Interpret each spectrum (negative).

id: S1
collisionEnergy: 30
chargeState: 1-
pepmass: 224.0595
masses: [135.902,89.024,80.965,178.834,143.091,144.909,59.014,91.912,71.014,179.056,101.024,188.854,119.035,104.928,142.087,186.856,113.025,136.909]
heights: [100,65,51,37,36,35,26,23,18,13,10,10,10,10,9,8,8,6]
No confident formula. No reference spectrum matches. Retention time: 82 s.

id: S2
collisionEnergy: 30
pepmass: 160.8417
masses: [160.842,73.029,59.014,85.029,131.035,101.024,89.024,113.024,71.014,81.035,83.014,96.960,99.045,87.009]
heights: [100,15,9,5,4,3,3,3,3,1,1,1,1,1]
No confident formula. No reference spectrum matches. Retention time: 82 s.

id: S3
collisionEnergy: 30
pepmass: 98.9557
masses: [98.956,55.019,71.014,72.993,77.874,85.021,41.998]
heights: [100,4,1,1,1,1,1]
No confident formula. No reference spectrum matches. Retention time: 83 s.

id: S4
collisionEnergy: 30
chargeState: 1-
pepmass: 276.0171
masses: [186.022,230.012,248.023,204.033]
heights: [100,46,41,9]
Ion formula probably C9H10NO7S-. Retention time: 83 s.
Annotated peaks: 186.022 C7H8NO3S-; 204.033 C7H10NO4S-; 230.012 C8H8NO5S-; 248.023 C8H10NO6S-

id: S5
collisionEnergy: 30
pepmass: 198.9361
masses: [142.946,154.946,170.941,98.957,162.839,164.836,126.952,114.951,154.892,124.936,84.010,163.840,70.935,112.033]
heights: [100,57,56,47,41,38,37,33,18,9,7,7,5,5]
Reads as inorganic or metal-containing ion. Retention time: 83 s.

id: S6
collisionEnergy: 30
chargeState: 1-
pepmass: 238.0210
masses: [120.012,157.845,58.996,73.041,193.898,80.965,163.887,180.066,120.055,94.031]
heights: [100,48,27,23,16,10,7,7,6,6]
Ion formula probably C7H12NO4S2-. A better scan would help confirm this. Retention time: 83 s.
Annotated peaks: 58.996 C2H3S-; 80.965 HO3S-; 120.012 C3H6NO2S-

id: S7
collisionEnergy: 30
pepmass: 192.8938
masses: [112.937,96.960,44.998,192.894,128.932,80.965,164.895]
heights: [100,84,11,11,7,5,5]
Reads as inorganic or metal-containing ion. Retention time: 83 s.

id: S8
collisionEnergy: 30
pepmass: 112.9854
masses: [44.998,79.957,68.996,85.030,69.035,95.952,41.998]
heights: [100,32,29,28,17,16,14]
C2F3O2-; most likely C2HF3O2 as [M-H]-. No structure assigned. The spectrum may be mixed. Retention time: 84 s.

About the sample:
Organism: Mus musculus
MS platform: Thermo Orbitrap Exploris 120
Treatment: saline control (gavage)
Time: 8 weeks
Extract: 80% methanol-water
Dose: 0 mg/kg
Strain: C57BL/6J
Material: ileal contents
Title: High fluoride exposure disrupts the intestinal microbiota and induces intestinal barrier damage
